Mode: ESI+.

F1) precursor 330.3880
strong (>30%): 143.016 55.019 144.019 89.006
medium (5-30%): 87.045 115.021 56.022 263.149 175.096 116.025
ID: Low-mass fragments fit 87.045 C4H7O2+, 55.019 C3H3O+. No formula scored well. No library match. Collision energy 25.

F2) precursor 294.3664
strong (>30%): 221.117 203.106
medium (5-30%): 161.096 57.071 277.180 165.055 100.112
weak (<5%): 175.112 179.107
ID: Low-mass fragments fit 57.071 C4H9+. No formula scored well. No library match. Collision energy 25.

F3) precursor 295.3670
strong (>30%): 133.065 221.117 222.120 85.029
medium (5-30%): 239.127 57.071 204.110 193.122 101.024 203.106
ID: Low-mass fragments fit 85.029 C4H5O2+, 57.071 C4H9+. No formula scored well. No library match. Collision energy 25.

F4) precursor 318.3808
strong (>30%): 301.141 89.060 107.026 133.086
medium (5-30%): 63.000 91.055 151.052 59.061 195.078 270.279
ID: Low-mass fragments fit 91.055 C7H7+, 89.060 C4H9O2+, 59.061 C2H7N2+. Possible markers: 91.055 (benzyl or tropylium), 89.060 (polyethylene glycol unit). No formula scored well. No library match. Collision energy 25.

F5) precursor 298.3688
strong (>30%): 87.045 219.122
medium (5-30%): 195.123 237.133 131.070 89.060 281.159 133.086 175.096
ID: Low-mass fragments fit 89.060 C4H9O2+, 87.045 C4H7O2+. No formula scored well. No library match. Collision energy 25.

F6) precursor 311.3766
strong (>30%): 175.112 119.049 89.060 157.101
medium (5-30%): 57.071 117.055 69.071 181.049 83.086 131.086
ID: Low-mass fragments fit 89.060 C4H9O2+, 83.086 C6H11+, 69.071 C5H9+, 57.071 C4H9+. Possible markers: 89.060 (polyethylene glycol unit). No formula scored well. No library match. Collision energy 25.

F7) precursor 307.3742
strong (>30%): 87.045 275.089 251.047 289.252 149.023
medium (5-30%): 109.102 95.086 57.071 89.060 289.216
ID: Low-mass fragments fit 95.086 C7H11+, 89.060 C4H9O2+, 87.045 C4H7O2+. Possible markers: 89.060 (polyethylene glycol unit). No formula scored well. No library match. Collision energy 25.

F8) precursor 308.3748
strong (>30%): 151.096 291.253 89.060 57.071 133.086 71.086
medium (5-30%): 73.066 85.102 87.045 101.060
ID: Low-mass fragments fit 101.060 C5H9O2+, 89.060 C4H9O2+, 87.045 C4H7O2+, 85.102 C6H13+, 73.066 C4H9O+, 71.086 C5H11+. Possible markers: 89.060 (polyethylene glycol unit). No formula scored well. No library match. Collision energy 25.

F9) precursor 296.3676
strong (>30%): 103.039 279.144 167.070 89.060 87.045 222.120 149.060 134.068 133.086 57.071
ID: Low-mass fragments fit 89.060 C4H9O2+, 87.045 C4H7O2+, 57.071 C4H9+. Possible markers: 89.060 (polyethylene glycol unit). No formula scored well. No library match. Collision energy 25.

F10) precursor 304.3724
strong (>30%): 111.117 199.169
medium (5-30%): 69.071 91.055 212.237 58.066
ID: Low-mass fragments fit 91.055 C7H7+, 69.071 C5H9+, 58.066 C3H8N+. Possible markers: 91.055 (benzyl or tropylium). No formula scored well. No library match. Collision energy 25.

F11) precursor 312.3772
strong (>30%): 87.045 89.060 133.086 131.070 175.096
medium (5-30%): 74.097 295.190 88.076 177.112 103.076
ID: Low-mass fragments fit 103.076 C5H11O2+, 89.060 C4H9O2+, 88.076 C4H10NO+, 87.045 C4H7O2+, 74.097 C4H12N+. Possible markers: 89.060 (polyethylene glycol unit). No formula scored well. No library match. Collision energy 25.

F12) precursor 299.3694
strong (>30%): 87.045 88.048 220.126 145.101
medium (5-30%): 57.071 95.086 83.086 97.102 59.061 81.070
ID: Low-mass fragments fit 97.102 C7H13+, 95.086 C7H11+, 87.045 C4H7O2+, 83.086 C6H11+, 81.070 C6H9+, 59.061 C2H7N2+, 57.071 C4H9+. No formula scored well. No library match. Collision energy 25.

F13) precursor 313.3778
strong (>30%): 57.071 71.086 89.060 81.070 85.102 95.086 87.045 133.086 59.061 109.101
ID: Low-mass fragments fit 109.101 C8H13+, 95.086 C7H11+, 89.060 C4H9O2+, 87.045 C4H7O2+, 85.102 C6H13+, 81.070 C6H9+, 71.086 C5H11+, 59.061 C2H7N2+, 57.071 C4H9+. Possible markers: 89.060 (polyethylene glycol unit). No formula scored well. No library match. Collision energy 25.

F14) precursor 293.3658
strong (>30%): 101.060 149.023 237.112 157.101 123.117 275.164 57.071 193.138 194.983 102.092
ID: No formula scored well. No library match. Collision energy 25.

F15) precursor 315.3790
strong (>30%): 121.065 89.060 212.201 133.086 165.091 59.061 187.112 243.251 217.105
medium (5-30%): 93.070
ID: Low-mass fragments fit 93.070 C7H9+, 89.060 C4H9O2+, 59.061 C2H7N2+. Possible markers: 89.060 (polyethylene glycol unit). No formula scored well. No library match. Collision energy 25.

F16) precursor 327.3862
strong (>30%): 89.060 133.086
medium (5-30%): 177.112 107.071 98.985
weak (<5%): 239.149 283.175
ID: Low-mass fragments fit 107.071 C4H11O3+, 89.060 C4H9O2+. Possible markers: 89.060 (polyethylene glycol unit). No formula scored well. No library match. Collision energy 25.

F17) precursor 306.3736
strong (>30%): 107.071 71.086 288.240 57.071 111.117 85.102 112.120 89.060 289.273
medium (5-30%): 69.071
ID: Low-mass fragments fit 89.060 C4H9O2+, 85.102 C6H13+, 71.086 C5H11+, 69.071 C5H9+, 57.071 C4H9+. Possible markers: 89.060 (polyethylene glycol unit). No formula scored well. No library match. Collision energy 25.

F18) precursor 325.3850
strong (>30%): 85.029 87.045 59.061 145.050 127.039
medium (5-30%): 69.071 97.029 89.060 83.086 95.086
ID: Low-mass fragments fit 97.029 C5H5O2+, 95.086 C7H11+, 89.060 C4H9O2+, 87.045 C4H7O2+, 85.029 C4H5O2+, 83.086 C6H11+, 69.071 C5H9+, 59.061 C2H7N2+. Possible markers: 89.060 (polyethylene glycol unit). No formula scored well. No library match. Collision energy 25.

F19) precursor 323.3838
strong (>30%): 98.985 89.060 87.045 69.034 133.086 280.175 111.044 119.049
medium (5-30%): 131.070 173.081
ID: Low-mass fragments fit 111.044 C6H7O2+, 89.060 C4H9O2+, 87.045 C4H7O2+, 69.034 C4H5O+. Possible markers: 89.060 (polyethylene glycol unit). No formula scored well. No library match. Collision energy 25.

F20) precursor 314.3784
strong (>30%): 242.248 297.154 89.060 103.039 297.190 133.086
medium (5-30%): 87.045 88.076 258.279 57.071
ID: Low-mass fragments fit 103.039 C4H7O3+, 89.060 C4H9O2+, 88.076 C4H10NO+, 87.045 C4H7O2+, 57.071 C4H9+. Possible markers: 89.060 (polyethylene glycol unit). No formula scored well. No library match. Collision energy 25.

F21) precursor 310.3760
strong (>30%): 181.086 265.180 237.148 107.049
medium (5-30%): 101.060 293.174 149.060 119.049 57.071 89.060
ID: Low-mass fragments fit 107.049 C7H7O+, 101.060 C5H9O2+, 89.060 C4H9O2+, 57.071 C4H9+. No formula scored well. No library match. Collision energy 25.

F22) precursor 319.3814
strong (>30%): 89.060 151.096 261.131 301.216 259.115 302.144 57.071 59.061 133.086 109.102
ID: Low-mass fragments fit 109.102 C8H13+, 89.060 C4H9O2+, 59.061 C2H7N2+. Possible markers: 89.060 (polyethylene glycol unit). No formula scored well. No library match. Collision energy 25.

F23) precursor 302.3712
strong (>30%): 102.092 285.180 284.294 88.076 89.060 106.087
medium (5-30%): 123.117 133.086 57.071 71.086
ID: Low-mass fragments fit 102.092 C5H12NO+, 89.060 C4H9O2+, 88.076 C4H10NO+, 71.086 C5H11+, 57.071 C4H9+. Possible markers: 89.060 (polyethylene glycol unit). No formula scored well. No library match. Collision energy 25.

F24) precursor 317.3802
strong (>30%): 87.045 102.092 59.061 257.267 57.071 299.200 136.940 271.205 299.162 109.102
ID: Low-mass fragments fit 109.102 C8H13+, 102.092 C5H12NO+, 87.045 C4H7O2+, 59.061 C2H7N2+. No formula scored well. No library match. Collision energy 25.

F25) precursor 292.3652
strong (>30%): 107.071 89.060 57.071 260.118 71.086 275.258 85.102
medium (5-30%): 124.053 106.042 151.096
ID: Low-mass fragments fit 89.060 C4H9O2+, 85.102 C6H13+, 71.086 C5H11+, 57.071 C4H9+. Possible markers: 89.060 (polyethylene glycol unit). No formula scored well. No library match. Collision energy 25.

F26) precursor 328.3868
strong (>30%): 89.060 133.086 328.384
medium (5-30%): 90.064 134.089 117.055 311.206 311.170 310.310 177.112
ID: Low-mass fragments fit 89.060 C4H9O2+. Possible markers: 89.060 (polyethylene glycol unit). No formula scored well. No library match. Collision energy 25.

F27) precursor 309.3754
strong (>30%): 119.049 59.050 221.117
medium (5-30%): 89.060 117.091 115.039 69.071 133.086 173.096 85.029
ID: Low-mass fragments fit 89.060 C4H9O2+, 85.029 C4H5O2+, 69.071 C5H9+, 59.050 C3H7O+. Possible markers: 89.060 (polyethylene glycol unit). No formula scored well. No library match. Collision energy 25.

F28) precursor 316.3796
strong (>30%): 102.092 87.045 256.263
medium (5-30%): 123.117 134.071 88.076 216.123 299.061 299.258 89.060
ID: Low-mass fragments fit 102.092 C5H12NO+, 89.060 C4H9O2+, 88.076 C4H10NO+, 87.045 C4H7O2+. No formula scored well. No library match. Collision energy 25.

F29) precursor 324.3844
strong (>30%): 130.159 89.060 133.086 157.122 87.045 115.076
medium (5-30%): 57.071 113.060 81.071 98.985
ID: Low-mass fragments fit 89.060 C4H9O2+, 87.045 C4H7O2+, 81.071 C6H9+, 57.071 C4H9+. Possible markers: 89.060 (polyethylene glycol unit). No formula scored well. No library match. Collision energy 25.

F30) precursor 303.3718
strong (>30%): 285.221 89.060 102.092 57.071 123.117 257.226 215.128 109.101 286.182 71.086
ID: Low-mass fragments fit 102.092 C5H12NO+, 89.060 C4H9O2+, 71.086 C5H11+, 57.071 C4H9+. Possible markers: 89.060 (polyethylene glycol unit). No formula scored well. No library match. Collision energy 25.

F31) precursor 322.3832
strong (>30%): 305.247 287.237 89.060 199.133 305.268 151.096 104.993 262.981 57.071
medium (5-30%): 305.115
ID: Low-mass fragments fit 89.060 C4H9O2+. Possible markers: 89.060 (polyethylene glycol unit). No formula scored well. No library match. Collision energy 25.

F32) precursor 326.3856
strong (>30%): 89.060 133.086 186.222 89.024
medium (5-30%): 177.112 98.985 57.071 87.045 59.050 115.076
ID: Low-mass fragments fit 89.060 C4H9O2+, 89.024 C3H5O3+, 87.045 C4H7O2+, 59.050 C3H7O+, 57.071 C4H9+. Possible markers: 89.060 (polyethylene glycol unit). No formula scored well. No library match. Collision energy 25.

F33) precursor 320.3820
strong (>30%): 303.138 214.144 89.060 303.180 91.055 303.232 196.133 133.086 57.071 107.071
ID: Low-mass fragments fit 107.071 C4H11O3+, 91.055 C7H7+, 89.060 C4H9O2+, 57.071 C4H9+. Possible markers: 91.055 (benzyl or tropylium), 89.060 (polyethylene glycol unit). No formula scored well. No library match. Collision energy 25.

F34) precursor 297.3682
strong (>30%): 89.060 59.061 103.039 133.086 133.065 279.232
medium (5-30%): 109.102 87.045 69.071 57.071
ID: Low-mass fragments fit 89.060 C4H9O2+, 87.045 C4H7O2+, 69.071 C5H9+, 59.061 C2H7N2+, 57.071 C4H9+. Possible markers: 89.060 (polyethylene glycol unit). No formula scored well. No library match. Collision energy 25.

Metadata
Sample origin: Mus musculus
Mass spectrometer: Thermo Q Exactive Plus Orbitrap
Study design: Mice were orally gavaged weekly for 12 weeks with 50 nm nanoplastic or 500 nm microplastic polystyrene particles, or PBS as control. Liver lipidomics was used to assess changes in hepatic lipid metabolism after particle ingestion.
Run details: time: 12 weeks; treatment: 50 nm polystyrene nanoplastic; material: liver; dose: 100 mg/kg body weight weekly; condition: 50 nm
Project: Investigation of Hepatic Lipid Alterations Following and Nanoplastic-Ingestion
Accession: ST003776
